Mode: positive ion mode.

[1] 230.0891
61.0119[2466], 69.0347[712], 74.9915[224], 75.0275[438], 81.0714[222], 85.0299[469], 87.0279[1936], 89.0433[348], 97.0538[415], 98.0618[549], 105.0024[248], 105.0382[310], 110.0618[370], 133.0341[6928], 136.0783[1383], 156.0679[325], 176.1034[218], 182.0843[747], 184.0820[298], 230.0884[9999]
Precursor loses CH4S to 182.0843. Formula: undetermined. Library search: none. Elutes at 4.1 min.

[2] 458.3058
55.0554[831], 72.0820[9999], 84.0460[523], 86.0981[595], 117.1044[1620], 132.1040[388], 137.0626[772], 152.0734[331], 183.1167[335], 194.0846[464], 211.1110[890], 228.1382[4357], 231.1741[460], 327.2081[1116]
By mass alone: 72.0820 C4H10N+, 55.0554 C4H7+. Formula: undetermined. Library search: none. Elutes at 4.1 min.

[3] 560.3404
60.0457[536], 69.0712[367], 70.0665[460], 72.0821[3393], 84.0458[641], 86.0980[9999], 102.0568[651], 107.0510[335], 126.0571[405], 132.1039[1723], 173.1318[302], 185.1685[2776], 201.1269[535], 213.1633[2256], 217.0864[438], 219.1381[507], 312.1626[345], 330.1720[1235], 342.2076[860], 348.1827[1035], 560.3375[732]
By mass alone: 84.0458 C4H6NO+, 72.0821 C4H10N+, 60.0457 C2H6NO+. Formula: undetermined. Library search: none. Elutes at 4.0 min.

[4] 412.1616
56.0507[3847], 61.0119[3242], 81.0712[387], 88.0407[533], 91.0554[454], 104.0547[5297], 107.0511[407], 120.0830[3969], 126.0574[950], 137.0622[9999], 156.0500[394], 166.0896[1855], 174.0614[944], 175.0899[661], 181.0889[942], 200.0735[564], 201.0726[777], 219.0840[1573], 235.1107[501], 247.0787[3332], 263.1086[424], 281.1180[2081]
By mass alone: 88.0407 C3H6NO2+, 56.0507 C3H6N+. Formula: undetermined. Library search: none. Elutes at 4.1 min.

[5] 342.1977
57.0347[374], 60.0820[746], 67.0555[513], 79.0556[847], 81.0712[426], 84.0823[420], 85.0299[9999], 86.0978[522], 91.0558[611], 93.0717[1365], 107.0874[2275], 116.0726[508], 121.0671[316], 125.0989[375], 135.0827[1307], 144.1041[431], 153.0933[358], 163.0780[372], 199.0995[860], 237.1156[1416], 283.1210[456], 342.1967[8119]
By mass alone: 86.0978 C5H12N+, 79.0556 C6H7+, 67.0555 C5H7+, 60.0820 C3H10N+. Formula: undetermined. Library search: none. Elutes at 4.0 min.

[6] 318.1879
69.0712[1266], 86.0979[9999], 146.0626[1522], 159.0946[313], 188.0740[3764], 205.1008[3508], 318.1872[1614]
By mass alone: 86.0979 C5H12N+, 69.0712 C5H9+. Possible markers: 86.0979 (leucine or isoleucine immonium). Formula: undetermined. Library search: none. Elutes at 4.1 min.

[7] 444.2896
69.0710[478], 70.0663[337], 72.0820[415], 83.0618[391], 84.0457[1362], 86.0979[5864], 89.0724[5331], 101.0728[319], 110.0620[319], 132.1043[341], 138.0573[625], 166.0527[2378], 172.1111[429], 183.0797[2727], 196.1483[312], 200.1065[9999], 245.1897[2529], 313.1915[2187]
By mass alone: 86.0979 C5H12N+, 84.0457 C4H6NO+. Possible markers: 86.0979 (leucine or isoleucine immonium). Formula: undetermined. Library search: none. Elutes at 4.1 min.

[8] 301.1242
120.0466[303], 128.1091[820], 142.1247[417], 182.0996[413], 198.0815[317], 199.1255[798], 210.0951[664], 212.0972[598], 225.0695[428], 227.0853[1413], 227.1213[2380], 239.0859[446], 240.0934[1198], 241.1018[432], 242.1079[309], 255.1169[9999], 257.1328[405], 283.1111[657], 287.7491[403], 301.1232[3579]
Precursor loses CH2O2 to 255.1169. Ranked ion formulas (unconfirmed): C13H21N2O4S+ (score 0.14, explains 85%). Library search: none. Elutes at 4.1 min.

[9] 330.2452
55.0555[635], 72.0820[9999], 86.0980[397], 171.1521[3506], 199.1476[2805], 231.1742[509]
By mass alone: 72.0820 C4H10N+, 55.0555 C4H7+. Formula: undetermined. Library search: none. Elutes at 4.0 min.

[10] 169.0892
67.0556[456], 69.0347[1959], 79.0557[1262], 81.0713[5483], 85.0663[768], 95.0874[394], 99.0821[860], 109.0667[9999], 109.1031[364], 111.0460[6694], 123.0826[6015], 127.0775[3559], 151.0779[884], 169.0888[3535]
Precursor loses C2H2O to 127.0775, CH2O2 to 123.0826, C2H4O2 to 109.0667. By mass alone: 81.0713 C6H9+. Formula: undetermined. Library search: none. Elutes at 4.1 min.

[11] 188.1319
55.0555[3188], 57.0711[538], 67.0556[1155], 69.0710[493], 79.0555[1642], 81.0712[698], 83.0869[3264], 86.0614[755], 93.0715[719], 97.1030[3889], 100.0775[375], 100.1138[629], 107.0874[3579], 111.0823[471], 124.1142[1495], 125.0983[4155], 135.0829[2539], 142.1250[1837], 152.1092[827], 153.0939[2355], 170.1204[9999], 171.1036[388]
Precursor loses H2O to 170.1204, H2O + NH3 to 153.0939, CH2O2 to 142.1250. Formula: undetermined. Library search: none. Elutes at 4.1 min.

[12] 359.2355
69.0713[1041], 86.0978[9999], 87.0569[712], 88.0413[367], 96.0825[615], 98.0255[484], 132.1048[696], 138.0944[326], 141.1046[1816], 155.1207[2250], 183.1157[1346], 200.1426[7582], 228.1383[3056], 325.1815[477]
By mass alone: 86.0978 C5H12N+, 69.0713 C5H9+. Possible markers: 86.0978 (leucine or isoleucine immonium). Formula: undetermined. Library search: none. Elutes at 4.1 min.

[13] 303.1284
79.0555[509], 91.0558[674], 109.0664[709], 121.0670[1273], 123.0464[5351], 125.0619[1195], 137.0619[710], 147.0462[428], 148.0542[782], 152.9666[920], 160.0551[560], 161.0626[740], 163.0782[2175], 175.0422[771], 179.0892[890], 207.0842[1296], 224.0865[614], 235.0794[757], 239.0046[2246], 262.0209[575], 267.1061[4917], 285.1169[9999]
Precursor loses H2O to 285.1169, 2 H2O to 267.1061. By mass alone: 79.0555 C6H7+. Formula: undetermined. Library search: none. Elutes at 4.0 min.

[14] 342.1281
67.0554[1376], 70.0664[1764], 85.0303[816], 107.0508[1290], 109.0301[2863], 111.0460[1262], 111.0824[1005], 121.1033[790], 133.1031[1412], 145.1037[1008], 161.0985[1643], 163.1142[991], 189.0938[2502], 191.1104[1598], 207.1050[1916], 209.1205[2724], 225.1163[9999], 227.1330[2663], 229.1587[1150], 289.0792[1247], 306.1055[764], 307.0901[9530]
Precursor loses H2O + NH3 to 307.0901. By mass alone: 70.0664 C4H8N+, 67.0554 C5H7+. Possible markers: 70.0664 (proline immonium). Formula: undetermined. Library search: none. Elutes at 4.1 min.

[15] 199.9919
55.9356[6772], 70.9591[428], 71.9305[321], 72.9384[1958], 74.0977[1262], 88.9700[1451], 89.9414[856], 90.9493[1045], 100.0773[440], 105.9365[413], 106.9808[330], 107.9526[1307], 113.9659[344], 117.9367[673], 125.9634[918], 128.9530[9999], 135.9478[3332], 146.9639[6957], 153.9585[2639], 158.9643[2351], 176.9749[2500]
Likely inorganic or metal-containing ion. Confidence 0.80. Elutes at 4.1 min.

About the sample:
Source: Mus musculus
Acquired on: Q Exactive
Project: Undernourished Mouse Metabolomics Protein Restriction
